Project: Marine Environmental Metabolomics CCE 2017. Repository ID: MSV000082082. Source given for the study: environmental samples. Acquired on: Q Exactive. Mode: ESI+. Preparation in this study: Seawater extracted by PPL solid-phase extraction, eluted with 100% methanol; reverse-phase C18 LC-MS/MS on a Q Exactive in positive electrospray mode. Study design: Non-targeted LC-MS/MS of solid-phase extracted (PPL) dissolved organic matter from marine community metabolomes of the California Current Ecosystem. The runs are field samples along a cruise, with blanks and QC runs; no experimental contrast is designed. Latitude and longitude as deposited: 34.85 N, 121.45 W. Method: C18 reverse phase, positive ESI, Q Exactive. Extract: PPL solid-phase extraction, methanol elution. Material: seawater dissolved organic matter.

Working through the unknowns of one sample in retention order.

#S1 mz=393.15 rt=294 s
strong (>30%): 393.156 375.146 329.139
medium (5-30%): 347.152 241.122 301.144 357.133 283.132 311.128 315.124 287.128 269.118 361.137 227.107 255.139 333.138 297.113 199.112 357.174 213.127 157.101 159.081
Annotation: Reads as calcium adduct ion (CaC15H31NO6S+). Confidence 0.52.

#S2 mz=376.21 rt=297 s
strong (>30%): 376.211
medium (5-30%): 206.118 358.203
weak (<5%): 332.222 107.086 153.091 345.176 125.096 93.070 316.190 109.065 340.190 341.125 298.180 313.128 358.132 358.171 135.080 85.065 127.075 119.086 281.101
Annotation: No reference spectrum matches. Formula: undetermined. By mass alone: 125.096 C8H13O+, 109.065 C7H9O+, 107.086 C8H11+, 93.070 C7H9+.

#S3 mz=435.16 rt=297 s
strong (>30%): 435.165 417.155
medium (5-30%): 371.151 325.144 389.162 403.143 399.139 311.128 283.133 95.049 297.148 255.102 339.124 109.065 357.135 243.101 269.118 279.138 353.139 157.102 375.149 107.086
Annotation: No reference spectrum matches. Formula: undetermined. By mass alone: 109.065 C7H9O+, 107.086 C8H11+, 95.049 C6H7O+.

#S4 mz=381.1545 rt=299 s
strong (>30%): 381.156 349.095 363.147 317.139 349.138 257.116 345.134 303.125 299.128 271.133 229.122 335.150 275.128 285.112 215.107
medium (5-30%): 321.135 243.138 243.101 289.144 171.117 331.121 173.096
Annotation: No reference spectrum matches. Formula: undetermined. By mass alone: 171.117 C13H15+.

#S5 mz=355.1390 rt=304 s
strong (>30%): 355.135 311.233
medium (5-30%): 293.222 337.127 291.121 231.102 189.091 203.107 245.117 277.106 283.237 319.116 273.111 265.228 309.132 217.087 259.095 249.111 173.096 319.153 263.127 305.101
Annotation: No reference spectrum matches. Formula: undetermined.

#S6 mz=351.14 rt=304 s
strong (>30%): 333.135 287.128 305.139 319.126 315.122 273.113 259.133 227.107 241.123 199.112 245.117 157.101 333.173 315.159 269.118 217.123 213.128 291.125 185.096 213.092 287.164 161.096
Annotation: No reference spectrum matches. Formula: undetermined.

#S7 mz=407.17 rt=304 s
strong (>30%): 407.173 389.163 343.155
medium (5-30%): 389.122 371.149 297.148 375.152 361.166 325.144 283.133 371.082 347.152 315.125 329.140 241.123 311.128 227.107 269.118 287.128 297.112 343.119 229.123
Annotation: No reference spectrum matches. Formula: undetermined.

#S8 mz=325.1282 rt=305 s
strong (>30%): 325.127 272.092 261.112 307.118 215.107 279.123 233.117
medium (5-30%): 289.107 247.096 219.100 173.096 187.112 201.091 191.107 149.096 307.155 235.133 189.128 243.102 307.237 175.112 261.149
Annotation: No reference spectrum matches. Formula: undetermined. By mass alone: 149.096 C10H13O+.

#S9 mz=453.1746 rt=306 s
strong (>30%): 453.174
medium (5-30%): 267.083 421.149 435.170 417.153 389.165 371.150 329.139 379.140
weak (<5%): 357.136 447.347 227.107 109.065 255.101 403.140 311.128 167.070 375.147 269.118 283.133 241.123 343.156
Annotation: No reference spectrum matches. Formula: undetermined. By mass alone: 109.065 C7H9O+.

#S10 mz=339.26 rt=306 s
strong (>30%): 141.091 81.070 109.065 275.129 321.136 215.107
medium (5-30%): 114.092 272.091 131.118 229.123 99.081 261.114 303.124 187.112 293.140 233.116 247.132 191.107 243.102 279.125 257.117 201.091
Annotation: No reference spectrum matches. Formula: undetermined. By mass alone: 131.118 C6H15N2O+, 114.092 C6H12NO+, 109.065 C7H9O+, 99.081 C6H11O+, 81.070 C6H9+.

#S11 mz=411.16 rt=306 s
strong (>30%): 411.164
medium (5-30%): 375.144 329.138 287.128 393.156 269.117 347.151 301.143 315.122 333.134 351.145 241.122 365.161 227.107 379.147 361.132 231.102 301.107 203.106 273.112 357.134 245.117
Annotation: Reads as calcium adduct ion (CaC15H33NO7S+). Confidence 0.59.

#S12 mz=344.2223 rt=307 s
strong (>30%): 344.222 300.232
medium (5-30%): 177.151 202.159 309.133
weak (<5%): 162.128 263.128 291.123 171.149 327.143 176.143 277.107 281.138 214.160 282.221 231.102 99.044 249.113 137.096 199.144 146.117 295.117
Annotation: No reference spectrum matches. Formula: undetermined. By mass alone: 171.149 C9H19N2O+, 162.128 C11H16N+, 137.096 C9H13O+, 99.044 C5H7O2+.

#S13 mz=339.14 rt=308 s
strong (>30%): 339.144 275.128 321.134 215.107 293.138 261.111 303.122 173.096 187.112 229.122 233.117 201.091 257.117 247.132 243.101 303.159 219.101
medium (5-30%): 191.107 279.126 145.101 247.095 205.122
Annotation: Reads as calcium adduct ion (CaC17H28O2Cl+). Confidence 0.53.

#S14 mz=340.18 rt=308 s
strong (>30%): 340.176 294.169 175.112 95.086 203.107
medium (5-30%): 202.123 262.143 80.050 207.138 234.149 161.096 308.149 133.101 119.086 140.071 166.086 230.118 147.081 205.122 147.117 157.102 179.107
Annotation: Reads as calcium adduct ion (CaC16H30NO4+). Confidence 0.54.

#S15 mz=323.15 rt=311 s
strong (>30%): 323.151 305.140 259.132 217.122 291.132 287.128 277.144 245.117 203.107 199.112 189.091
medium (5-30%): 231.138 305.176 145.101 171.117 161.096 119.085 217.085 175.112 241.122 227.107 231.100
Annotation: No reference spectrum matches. Formula: undetermined. By mass alone: 171.117 C13H15+, 119.085 C9H11+.

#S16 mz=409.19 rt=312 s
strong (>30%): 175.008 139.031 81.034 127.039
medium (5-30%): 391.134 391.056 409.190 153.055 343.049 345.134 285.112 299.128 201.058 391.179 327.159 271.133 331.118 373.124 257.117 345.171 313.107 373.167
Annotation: Reads as calcium adduct ion (CaC17H36NO5Cl+). Confidence 0.64.

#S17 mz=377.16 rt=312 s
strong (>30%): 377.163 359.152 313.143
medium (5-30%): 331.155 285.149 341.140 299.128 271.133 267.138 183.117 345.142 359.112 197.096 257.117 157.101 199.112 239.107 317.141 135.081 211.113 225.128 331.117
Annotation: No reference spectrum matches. Formula: undetermined. By mass alone: 135.081 C9H11O+.

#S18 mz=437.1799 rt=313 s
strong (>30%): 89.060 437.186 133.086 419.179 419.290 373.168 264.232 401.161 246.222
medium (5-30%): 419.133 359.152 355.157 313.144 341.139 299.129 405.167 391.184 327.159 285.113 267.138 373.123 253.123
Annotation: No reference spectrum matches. Formula: undetermined. By mass alone: 89.060 C4H9O2+. Often a marker: 89.060 (polyethylene glycol unit); isomers are possible.

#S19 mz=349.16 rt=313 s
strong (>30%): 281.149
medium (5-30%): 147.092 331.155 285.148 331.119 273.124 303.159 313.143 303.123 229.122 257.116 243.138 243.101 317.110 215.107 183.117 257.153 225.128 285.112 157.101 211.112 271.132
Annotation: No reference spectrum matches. Formula: undetermined. By mass alone: 147.092 C9H11N2+.

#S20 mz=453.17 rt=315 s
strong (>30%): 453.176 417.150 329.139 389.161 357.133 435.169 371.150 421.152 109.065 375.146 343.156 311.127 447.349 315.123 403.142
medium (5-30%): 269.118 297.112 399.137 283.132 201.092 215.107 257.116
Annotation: Reads as metal adduct ion. Confidence 0.63.

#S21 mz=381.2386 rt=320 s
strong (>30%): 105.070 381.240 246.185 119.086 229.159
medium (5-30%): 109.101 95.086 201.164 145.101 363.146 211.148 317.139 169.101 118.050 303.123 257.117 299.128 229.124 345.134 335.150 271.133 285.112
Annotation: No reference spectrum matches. Formula: undetermined. By mass alone: 169.101 C13H13+, 119.086 C9H11+, 118.050 C4H8NO3+, 109.101 C8H13+, 105.070 C8H9+, 95.086 C7H11+.

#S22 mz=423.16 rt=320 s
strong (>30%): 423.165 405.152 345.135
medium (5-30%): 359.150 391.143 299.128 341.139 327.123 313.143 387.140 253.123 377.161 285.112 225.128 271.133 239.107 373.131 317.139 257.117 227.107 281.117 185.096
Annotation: Reads as calcium adduct ion (CaC16H33NO7S+). A better scan would help confirm this. Confidence 0.80.
